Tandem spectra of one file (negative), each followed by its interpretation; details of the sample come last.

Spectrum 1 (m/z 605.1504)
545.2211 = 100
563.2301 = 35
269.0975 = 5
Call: Composition C28H29O15-; not identified further. A better scan would help confirm this. Some main peaks are unassigned, so the spectrum may be mixed. Observed at 46.9 min. CE 35.

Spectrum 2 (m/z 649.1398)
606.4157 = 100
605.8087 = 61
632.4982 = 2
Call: Best ion formula, uncertain: C29H29O17-. A better scan would help confirm this. Some main peaks are unassigned, so the spectrum may be mixed. Observed at 46.9 min. CE 35.

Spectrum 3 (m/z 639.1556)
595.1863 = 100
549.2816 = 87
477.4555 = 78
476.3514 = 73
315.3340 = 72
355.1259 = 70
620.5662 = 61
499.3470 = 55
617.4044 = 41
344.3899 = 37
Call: Best ion formula, uncertain: C28H31O17-. Some main peaks are unassigned, so the spectrum may be mixed. Observed at 46.9 min. CE 35.

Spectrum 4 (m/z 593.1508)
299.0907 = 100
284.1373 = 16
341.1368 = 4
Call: Composition C27H29O15-; not identified further. A better scan would help confirm this. Observed at 46.9 min. CE 35.

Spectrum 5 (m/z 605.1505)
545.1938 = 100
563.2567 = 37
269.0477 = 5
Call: Composition C28H29O15-; not identified further. A better scan would help confirm this. Some main peaks are unassigned, so the spectrum may be mixed. Observed at 46.9 min. CE 35.

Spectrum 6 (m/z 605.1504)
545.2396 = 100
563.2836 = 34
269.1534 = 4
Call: Composition C28H29O15-; not identified further. A better scan would help confirm this. Some main peaks are unassigned, so the spectrum may be mixed. Observed at 46.9 min. CE 35.

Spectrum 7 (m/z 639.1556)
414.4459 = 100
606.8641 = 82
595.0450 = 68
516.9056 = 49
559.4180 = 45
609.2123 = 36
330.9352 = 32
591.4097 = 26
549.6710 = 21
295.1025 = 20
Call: Best ion formula, uncertain: C28H31O17-. Some main peaks are unassigned, so the spectrum may be mixed. Observed at 46.9 min. CE 35.

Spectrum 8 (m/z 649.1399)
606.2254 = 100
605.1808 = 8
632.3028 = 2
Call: Best ion formula, uncertain: C29H29O17-. A better scan would help confirm this. Some main peaks are unassigned, so the spectrum may be mixed. Observed at 47.0 min. CE 35.

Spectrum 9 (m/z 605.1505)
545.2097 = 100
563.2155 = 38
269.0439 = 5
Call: Composition C28H29O15-; not identified further. A better scan would help confirm this. Some main peaks are unassigned, so the spectrum may be mixed. Observed at 47.0 min. CE 35.

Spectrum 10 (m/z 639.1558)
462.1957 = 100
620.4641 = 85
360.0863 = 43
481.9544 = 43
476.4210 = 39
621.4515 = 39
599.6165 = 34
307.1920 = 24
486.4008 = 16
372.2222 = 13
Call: Best ion formula, uncertain: C28H31O17-. A better scan would help confirm this. Some main peaks are unassigned, so the spectrum may be mixed. Observed at 47.0 min. CE 35.

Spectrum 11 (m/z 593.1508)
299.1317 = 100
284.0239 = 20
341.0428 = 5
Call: Composition C27H29O15-; not identified further. A better scan would help confirm this. Observed at 47.0 min. CE 35.

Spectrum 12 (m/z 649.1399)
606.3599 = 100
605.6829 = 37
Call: Best ion formula, uncertain: C29H29O17-. A better scan would help confirm this. Some main peaks are unassigned, so the spectrum may be mixed. Observed at 47.0 min. CE 35.

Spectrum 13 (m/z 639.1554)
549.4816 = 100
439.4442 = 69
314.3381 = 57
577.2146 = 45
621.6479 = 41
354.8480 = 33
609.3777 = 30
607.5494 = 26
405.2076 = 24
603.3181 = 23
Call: Best ion formula, uncertain: C28H31O17-. Some main peaks are unassigned, so the spectrum may be mixed. Observed at 47.0 min. CE 35.

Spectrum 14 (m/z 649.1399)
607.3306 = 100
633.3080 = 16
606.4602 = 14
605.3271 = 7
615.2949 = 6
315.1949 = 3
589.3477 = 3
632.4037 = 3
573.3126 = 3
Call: Best ion formula, uncertain: C29H29O17-. A better scan would help confirm this. Some main peaks are unassigned, so the spectrum may be mixed. Observed at 47.0 min. CE 35.

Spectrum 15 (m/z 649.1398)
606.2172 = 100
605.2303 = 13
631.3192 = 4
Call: Best ion formula, uncertain: C29H29O17-. A better scan would help confirm this. Some main peaks are unassigned, so the spectrum may be mixed. Observed at 47.0 min. CE 35.

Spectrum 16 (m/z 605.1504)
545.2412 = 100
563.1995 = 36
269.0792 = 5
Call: Composition C28H29O15-; not identified further. A better scan would help confirm this. Some main peaks are unassigned, so the spectrum may be mixed. Observed at 47.0 min. CE 35.

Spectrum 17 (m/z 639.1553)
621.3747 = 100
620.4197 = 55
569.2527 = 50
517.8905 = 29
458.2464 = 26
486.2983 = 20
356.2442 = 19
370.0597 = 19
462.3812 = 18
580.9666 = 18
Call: Best ion formula, uncertain: C28H31O17-. Some main peaks are unassigned, so the spectrum may be mixed. Observed at 47.0 min. CE 35.

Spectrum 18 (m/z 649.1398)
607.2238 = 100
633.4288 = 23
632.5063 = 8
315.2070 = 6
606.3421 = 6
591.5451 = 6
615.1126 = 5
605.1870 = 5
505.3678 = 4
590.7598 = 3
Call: Best ion formula, uncertain: C29H29O17-. A better scan would help confirm this. Some main peaks are unassigned, so the spectrum may be mixed. Observed at 47.0 min. CE 35.

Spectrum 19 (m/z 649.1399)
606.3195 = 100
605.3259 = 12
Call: Best ion formula, uncertain: C29H29O17-. A better scan would help confirm this. Some main peaks are unassigned, so the spectrum may be mixed. Observed at 47.1 min. CE 35.

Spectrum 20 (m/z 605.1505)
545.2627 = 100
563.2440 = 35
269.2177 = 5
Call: Composition C28H29O15-; not identified further. A better scan would help confirm this. Some main peaks are unassigned, so the spectrum may be mixed. Observed at 47.1 min. CE 35.

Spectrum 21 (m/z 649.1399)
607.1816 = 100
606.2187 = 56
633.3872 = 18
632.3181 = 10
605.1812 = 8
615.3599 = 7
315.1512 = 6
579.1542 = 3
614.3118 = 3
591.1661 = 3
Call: Best ion formula, uncertain: C29H29O17-. A better scan would help confirm this. Some main peaks are unassigned, so the spectrum may be mixed. Observed at 47.1 min. CE 35.

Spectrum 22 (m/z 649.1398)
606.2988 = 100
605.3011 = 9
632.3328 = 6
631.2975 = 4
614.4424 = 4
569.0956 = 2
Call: Best ion formula, uncertain: C29H29O17-. A better scan would help confirm this. Some main peaks are unassigned, so the spectrum may be mixed. Observed at 47.1 min. CE 35.

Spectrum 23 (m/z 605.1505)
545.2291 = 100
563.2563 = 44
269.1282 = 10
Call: Composition C28H29O15-; not identified further. A better scan would help confirm this. Some main peaks are unassigned, so the spectrum may be mixed. Observed at 47.1 min. CE 35.

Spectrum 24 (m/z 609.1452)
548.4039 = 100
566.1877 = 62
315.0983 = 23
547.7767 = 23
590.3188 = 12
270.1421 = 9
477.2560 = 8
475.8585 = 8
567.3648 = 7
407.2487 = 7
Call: Best ion formula, uncertain: C27H29O16-. Some main peaks are unassigned, so the spectrum may be mixed. Observed at 47.1 min. CE 35.

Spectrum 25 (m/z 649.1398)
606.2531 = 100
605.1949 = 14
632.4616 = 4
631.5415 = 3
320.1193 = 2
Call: Best ion formula, uncertain: C29H29O17-. A better scan would help confirm this. Some main peaks are unassigned, so the spectrum may be mixed. Observed at 47.1 min. CE 35.

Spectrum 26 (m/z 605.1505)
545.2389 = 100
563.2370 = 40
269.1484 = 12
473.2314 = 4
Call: Composition C28H29O15-; not identified further. A better scan would help confirm this. Some main peaks are unassigned, so the spectrum may be mixed. Observed at 47.1 min. CE 35.

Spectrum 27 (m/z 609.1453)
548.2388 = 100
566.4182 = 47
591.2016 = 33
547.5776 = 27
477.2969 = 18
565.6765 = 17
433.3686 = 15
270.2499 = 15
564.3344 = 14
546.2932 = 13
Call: Best ion formula, uncertain: C27H29O16-. Some main peaks are unassigned, so the spectrum may be mixed. Observed at 47.1 min. CE 35.

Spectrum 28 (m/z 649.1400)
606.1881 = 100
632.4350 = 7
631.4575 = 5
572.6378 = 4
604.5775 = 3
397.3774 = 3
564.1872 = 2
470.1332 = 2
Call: Best ion formula, uncertain: C29H29O17-. A better scan would help confirm this. Some main peaks are unassigned, so the spectrum may be mixed. Observed at 47.1 min. CE 35.

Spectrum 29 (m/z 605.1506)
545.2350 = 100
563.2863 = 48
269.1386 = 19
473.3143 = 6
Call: Composition C28H29O15-; not identified further. A better scan would help confirm this. Some main peaks are unassigned, so the spectrum may be mixed. Observed at 47.2 min. CE 35.

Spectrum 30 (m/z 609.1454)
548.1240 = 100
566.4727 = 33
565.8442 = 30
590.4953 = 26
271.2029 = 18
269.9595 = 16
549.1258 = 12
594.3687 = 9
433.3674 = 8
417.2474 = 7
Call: Composition C27H29O16-; not identified further. Some main peaks are unassigned, so the spectrum may be mixed. Observed at 47.2 min. CE 35.

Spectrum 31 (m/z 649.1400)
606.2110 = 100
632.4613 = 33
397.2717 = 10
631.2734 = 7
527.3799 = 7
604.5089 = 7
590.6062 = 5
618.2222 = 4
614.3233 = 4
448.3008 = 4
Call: Best ion formula, uncertain: C29H29O17-. A better scan would help confirm this. Some main peaks are unassigned, so the spectrum may be mixed. Observed at 47.2 min. CE 35.

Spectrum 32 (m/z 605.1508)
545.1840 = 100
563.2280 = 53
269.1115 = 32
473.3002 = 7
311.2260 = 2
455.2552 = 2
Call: Composition C28H29O15-; not identified further. A better scan would help confirm this. Some main peaks are unassigned, so the spectrum may be mixed. Observed at 47.2 min. CE 35.

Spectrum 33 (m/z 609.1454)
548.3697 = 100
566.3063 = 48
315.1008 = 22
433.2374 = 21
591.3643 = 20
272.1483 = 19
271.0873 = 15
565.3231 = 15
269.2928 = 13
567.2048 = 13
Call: Composition C27H29O16-; not identified further. A better scan would help confirm this. Some main peaks are unassigned, so the spectrum may be mixed. Observed at 47.2 min. CE 35.

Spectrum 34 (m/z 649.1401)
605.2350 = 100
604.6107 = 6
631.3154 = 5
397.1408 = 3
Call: Best ion formula, uncertain: C29H29O17-. A better scan would help confirm this. Some main peaks are unassigned, so the spectrum may be mixed. Observed at 47.2 min. CE 35.

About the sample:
Listed for the study as a whole: Petroselinum crispum, blank sample
MS platform: LTQ-FT (Thermo Fisher Scientific)
Run details: cultivar: Paramount; tissue: shoot; organism: Petroselinum crispum; treatment: cultivation shelf grown
Dataset: LC-MS analysis of parsley
Repository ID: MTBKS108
